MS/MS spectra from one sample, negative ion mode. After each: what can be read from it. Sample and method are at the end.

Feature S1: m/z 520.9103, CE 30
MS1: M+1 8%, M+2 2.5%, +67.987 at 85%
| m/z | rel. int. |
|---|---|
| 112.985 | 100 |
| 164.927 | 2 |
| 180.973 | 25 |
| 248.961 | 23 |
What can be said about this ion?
Reads as inorganic or metal-containing ion. (p = 0.80). Eluted at 322 s.

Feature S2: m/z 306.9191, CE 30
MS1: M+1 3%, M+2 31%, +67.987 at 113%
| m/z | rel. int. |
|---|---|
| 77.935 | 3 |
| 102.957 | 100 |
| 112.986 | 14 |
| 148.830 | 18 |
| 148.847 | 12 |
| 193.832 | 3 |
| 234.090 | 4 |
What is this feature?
Reads as inorganic or metal-containing ion. (p = 0.80). Eluted at 320 s.

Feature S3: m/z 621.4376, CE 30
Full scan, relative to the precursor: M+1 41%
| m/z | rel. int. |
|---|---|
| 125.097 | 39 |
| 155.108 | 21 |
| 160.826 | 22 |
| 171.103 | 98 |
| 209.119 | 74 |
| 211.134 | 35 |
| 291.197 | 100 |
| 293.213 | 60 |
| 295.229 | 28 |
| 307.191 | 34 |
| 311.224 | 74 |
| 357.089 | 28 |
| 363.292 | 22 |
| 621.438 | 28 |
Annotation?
Best ion formula, uncertain: C36H61O8-. (p = 0.69). Eluted at 323 s.

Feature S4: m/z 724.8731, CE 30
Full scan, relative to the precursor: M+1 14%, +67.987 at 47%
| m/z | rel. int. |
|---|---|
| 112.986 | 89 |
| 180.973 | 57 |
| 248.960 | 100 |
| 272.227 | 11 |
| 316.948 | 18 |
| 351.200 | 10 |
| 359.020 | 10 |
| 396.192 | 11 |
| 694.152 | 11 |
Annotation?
Likely salt cluster ion: C11H7O18F6Na8-. (p = 0.87). Eluted at 323 s.

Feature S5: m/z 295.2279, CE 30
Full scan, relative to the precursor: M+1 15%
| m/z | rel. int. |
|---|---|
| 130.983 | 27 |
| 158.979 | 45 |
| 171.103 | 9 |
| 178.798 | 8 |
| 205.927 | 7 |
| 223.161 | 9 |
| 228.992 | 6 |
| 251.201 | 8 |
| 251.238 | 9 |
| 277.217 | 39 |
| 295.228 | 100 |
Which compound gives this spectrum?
Neutral losses: H2O to 277.217, CO2 to 251.238. The ion is C18H31O3-. May be an in-source fragment. Eluted at 323 s.

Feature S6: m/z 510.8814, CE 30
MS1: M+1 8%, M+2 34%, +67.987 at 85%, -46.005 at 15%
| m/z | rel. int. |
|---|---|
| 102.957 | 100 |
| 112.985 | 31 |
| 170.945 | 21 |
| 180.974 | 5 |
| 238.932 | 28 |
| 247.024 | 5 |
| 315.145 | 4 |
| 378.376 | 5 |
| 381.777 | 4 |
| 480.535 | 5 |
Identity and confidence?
Reads as inorganic or metal-containing ion. (p = 0.80). Eluted at 327 s.

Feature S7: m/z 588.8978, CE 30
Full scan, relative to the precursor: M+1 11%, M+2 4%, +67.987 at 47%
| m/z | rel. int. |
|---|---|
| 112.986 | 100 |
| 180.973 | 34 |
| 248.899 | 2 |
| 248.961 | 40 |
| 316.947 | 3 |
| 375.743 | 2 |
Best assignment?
Reads as inorganic or metal-containing ion. (p = 0.80). Eluted at 321 s.

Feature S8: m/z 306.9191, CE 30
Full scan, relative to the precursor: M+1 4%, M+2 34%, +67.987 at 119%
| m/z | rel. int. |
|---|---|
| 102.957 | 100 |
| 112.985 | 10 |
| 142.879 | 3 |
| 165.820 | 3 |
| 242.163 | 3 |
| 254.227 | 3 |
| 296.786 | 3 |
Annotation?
Reads as inorganic or metal-containing ion. (p = 0.65). Eluted at 327 s.

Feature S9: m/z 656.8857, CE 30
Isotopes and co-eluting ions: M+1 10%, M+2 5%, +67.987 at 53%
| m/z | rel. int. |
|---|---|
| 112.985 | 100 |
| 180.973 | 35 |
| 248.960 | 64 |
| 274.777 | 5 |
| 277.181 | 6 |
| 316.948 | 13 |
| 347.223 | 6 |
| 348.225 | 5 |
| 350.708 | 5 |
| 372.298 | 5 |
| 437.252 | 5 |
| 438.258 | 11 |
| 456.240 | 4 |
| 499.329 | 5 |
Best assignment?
Reads as inorganic or metal-containing ion. (p = 0.80). Eluted at 325 s.

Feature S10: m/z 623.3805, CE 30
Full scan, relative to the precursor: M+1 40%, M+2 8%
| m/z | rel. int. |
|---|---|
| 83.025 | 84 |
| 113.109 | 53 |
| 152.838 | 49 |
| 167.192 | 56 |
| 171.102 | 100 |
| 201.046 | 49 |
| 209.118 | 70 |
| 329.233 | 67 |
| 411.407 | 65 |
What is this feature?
Best ion formula, uncertain: C34H55O10-. A better scan would help confirm this. Much of the strong signal is not assigned to this ion. Eluted at 320 s.

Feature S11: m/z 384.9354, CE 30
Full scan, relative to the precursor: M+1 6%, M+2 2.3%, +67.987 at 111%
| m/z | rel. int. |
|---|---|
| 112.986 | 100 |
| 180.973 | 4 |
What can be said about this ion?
Likely salt cluster ion: C6O6F9Na2-. (p = 0.96). Eluted at 322 s.

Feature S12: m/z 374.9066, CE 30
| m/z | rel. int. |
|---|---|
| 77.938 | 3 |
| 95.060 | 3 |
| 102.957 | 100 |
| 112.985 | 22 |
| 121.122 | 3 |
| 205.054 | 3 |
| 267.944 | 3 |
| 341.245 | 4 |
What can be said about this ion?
Reads as inorganic or metal-containing ion. (p = 0.65) The spectrum may be mixed. Eluted at 325 s.

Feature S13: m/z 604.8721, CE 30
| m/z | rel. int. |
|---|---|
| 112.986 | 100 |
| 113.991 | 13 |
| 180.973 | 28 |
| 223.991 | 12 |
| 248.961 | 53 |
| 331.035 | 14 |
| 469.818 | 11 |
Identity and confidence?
Reads as inorganic or metal-containing ion. (p = 0.80) The spectrum may be mixed. Eluted at 325 s.

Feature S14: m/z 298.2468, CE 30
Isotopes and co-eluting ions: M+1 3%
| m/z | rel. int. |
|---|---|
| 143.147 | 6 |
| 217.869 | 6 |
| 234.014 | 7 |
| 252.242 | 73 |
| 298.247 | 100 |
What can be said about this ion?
Neutral losses: CH2O2 to 252.242. The ion is C18H33O3-. What was isolated is the M+1 isotope of that ion. Eluted at 324 s.

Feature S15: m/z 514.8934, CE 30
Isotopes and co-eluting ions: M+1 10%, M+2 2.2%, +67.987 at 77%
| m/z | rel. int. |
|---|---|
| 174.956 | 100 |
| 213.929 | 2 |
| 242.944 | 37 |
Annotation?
Reads as inorganic or metal-containing ion. (p = 0.65). Eluted at 321 s.

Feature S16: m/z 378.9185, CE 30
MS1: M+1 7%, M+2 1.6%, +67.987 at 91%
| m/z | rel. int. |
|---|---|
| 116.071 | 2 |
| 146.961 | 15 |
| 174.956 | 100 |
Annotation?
Reads as inorganic or metal-containing ion. (p = 0.65). Eluted at 324 s.

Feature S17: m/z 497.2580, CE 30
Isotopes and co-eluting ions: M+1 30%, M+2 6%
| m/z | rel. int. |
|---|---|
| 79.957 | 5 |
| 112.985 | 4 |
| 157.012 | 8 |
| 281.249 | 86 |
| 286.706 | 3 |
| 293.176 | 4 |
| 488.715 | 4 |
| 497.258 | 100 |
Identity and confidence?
Likely formula C26H42O7S ([M-H]-, ion C26H41O7S-). (p = 0.87). Eluted at 321 s.

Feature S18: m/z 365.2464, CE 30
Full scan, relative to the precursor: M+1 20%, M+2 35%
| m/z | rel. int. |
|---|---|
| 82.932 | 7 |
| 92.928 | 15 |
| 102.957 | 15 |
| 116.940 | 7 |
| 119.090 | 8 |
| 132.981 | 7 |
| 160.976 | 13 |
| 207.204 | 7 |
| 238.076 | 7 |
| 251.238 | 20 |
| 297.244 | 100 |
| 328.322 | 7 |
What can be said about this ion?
Ranked ion formulas (unconfirmed): C19H38ClO4- (score 0.28, explains 33%); C18H38O5P- (score 0.15, explains 33%). Eluted at 323 s.

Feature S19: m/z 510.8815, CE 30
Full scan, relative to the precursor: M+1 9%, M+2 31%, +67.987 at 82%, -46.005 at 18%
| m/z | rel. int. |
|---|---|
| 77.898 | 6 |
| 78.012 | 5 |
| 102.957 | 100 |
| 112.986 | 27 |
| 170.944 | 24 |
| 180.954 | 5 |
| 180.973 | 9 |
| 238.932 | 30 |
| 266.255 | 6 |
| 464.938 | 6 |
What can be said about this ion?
Reads as inorganic or metal-containing ion. (p = 0.80). Eluted at 320 s.

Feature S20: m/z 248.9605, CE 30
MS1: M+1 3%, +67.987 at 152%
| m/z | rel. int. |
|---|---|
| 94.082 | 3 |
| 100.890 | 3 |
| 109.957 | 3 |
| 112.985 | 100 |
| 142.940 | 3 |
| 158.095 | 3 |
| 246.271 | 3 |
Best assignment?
Reads as inorganic or metal-containing ion. (p = 0.65). Eluted at 324 s.

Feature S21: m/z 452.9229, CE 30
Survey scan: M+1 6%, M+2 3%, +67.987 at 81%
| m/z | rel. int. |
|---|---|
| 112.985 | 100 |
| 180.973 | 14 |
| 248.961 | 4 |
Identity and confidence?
Reads as inorganic or metal-containing ion. (p = 0.80). Eluted at 322 s.

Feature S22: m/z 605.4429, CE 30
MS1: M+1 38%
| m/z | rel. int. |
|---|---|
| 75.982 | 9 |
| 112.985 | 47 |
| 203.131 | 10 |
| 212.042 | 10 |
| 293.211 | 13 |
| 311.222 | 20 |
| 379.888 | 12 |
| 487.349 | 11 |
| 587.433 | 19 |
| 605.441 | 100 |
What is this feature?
Neutral losses: H2O to 587.433. Best ion formula, uncertain: C36H61O7-. Eluted at 325 s.

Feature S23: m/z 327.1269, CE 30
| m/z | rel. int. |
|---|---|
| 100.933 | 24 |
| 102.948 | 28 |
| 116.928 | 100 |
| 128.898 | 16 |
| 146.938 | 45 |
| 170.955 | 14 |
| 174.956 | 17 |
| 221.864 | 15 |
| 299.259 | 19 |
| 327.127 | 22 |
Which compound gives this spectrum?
Likely iron adduct ion: FeC15H27O4-. A better scan would help confirm this. (p = 0.75) The spectrum may be mixed. Eluted at 325 s.

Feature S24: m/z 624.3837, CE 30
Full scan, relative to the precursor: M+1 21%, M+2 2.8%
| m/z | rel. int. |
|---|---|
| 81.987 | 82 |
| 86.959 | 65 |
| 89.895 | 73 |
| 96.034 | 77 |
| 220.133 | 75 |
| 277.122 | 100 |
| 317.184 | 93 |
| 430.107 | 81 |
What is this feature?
Best ion formula, uncertain: C34H55O10-. What was isolated is the M+1 isotope of that ion. Eluted at 320 s.

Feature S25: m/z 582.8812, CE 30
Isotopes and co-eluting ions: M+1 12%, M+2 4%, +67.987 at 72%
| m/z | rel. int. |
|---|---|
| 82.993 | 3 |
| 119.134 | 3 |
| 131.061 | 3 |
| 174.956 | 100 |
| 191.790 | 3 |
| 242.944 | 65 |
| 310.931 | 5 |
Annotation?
Reads as inorganic or metal-containing ion. (p = 0.80). Eluted at 323 s.

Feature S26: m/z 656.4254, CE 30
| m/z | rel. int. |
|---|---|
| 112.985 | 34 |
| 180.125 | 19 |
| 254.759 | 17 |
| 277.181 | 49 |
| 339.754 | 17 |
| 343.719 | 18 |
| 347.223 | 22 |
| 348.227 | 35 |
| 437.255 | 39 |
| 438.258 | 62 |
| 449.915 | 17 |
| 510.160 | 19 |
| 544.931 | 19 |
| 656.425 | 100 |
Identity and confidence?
Best ion formula, uncertain: C39H59O8-. What was isolated is the M+1 isotope of that ion. The spectrum may be mixed. Eluted at 322 s.

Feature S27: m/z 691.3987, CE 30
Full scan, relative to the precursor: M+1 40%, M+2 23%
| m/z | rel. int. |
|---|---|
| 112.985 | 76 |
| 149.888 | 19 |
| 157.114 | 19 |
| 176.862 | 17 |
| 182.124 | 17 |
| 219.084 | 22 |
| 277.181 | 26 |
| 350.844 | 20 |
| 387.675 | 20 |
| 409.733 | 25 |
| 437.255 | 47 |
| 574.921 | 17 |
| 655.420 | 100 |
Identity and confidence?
Neutral losses: HCl to 655.420. Best ion formula, uncertain: C39H60ClO8-. Another ion of the same compound would help confirm this. Much of the strong signal is not assigned to this ion. Eluted at 323 s.

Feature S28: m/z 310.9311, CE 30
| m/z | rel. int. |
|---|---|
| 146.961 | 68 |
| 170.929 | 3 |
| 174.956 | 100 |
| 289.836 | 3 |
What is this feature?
Reads as inorganic or metal-containing ion. (p = 0.65) The spectrum may be mixed. Eluted at 323 s.

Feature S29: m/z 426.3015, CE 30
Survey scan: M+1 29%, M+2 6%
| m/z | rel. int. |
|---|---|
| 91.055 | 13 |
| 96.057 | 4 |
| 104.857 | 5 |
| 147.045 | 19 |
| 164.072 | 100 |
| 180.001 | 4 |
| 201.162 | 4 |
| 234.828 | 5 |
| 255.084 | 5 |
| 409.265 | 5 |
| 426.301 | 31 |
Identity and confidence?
Tentatively the lipid FA 18:2 amide of phenylalanine (C27H41NO3, [M-H]-). (p = 0.57). Eluted at 324 s.

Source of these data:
Source: Helicoverpa armigera
MS platform: Thermo Fusion Tribrid Orbitrap
Preparation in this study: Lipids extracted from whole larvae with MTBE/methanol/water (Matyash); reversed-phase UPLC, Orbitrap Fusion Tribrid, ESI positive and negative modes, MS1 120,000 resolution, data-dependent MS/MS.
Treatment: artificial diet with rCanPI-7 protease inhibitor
Material: whole larvae
Time: mid response (12-24 h)
Method: negative mode
Medium: artificial diet
Project: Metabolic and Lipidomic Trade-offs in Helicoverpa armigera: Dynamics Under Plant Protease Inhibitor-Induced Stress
